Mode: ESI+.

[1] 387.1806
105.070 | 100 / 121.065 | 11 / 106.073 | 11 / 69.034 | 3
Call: [M+H]+ of C22H26O6; best candidate, uncertain: Cc1ccc(C2OC3COC(c4ccc(C)cc4)OC3C(C(O)CO)O2)cc1. Estimated probability 0.51. Elutes at 5.4 min.
Peak formulas, by exact mass: 105.070 C8H9+ | 121.065 C8H9O+
Ranked candidates for C22H26O6 [M+H]+: Cc1ccc(C2OC3COC(c4ccc(C)cc4)OC3C(C(O)CO)O2)cc1 51% | Cc1ccc(C2OCC(C3OC(c4ccc(C)cc4)OC3C(O)CO)O2)cc1 5% | Cc1ccc(C2OCC(C(O)C(O)C3COC(c4ccc(C)cc4)O3)O2)cc1 4% | something else 40%

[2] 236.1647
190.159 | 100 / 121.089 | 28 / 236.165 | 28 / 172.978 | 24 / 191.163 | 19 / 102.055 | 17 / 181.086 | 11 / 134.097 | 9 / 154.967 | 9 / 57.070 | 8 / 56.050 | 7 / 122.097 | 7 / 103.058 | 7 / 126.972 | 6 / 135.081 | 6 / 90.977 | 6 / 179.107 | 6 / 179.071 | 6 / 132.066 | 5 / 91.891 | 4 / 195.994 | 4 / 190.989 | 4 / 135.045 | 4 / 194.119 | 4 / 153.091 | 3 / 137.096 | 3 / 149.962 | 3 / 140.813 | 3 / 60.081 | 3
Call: C14H22NO2+; most likely C14H21NO2 as [M+H]+. No structure assigned. Likely class: Carboxylic acids and derivatives. Estimated probability 0.83. Elutes at 5.8 min.
Peak formulas, by exact mass: 56.050 C3H6N+ | 57.070 C4H9+ | 102.055 C4H8NO2+ | 121.089 C8H11N+• | 122.097 C8H12N+ | 134.097 C9H12N+ | 135.081 C9H11O+ | 179.107 C11H15O2+ | 190.159 C13H20N+ | 236.165 C14H22NO2+ precursor

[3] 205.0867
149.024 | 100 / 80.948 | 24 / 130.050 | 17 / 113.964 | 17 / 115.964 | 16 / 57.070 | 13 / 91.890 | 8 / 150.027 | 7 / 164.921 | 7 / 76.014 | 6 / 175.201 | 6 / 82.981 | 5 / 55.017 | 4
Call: Best ion formula, uncertain: C12H13O3+. Estimated probability 0.59. Elutes at 6.8 min.
Peak formulas, by exact mass: 55.017 C3H3O+ | 57.070 C4H9+ | 149.024 C8H5O3+
Ranked candidates for C12H14O4 [M+H-H2O]+: Diethyl phthalate, CCOC(=O)c1ccccc1C(=O)OCC 22% | Monobutyl phthalate, CCCCOC(=O)c1ccccc1C(=O)O 4% | something else 74%

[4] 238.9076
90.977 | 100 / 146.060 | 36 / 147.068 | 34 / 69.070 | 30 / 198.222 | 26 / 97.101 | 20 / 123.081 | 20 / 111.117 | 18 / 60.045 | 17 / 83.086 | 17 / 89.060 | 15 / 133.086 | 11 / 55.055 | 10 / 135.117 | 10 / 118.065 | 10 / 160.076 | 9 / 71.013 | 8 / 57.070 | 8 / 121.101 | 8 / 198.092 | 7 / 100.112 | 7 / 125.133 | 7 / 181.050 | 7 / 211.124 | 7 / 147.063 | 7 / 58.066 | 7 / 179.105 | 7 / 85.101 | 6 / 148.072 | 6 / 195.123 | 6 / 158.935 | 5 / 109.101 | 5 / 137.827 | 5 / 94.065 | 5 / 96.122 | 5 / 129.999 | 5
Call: Unknown. Elutes at 7.1 min.

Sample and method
Sample origin: Rattus norvegicus
Mass spectrometer: Q Exactive
Sex: male
Project: Nicotine Feeding Response Metabolomics
Repository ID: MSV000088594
